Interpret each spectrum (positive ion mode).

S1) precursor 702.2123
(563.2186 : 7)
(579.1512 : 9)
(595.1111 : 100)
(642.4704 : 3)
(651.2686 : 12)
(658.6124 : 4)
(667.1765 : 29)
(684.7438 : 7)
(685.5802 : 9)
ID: Tentative formulas, best first: C30H35F3N3O13+ (score 0.95, explains 51%). The first would be C30H34F3N3O13 as [M+H]+. Under C30H35F3N3O13+: assigned ions: 667.1765 C30H30F3N2O12+, 595.1111 C27H22F3O12+. Precursor loses H2O + NH3 to 667.1765. Retention 17.5 min.

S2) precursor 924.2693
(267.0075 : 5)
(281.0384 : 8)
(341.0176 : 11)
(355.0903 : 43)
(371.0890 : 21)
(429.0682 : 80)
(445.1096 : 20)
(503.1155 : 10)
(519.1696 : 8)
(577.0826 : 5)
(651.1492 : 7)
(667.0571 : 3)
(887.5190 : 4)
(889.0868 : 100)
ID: Likely siloxane background ion. A better scan would help confirm this. Retention 17.5 min.

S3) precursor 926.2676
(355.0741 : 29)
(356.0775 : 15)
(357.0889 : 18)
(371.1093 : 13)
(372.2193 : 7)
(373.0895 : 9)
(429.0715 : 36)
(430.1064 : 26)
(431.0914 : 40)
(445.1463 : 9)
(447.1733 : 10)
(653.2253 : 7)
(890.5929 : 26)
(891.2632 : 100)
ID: Likely siloxane background ion. A better scan would help confirm this. Retention 17.5 min.

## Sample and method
MS platform: LTQ Velos ETD
Sample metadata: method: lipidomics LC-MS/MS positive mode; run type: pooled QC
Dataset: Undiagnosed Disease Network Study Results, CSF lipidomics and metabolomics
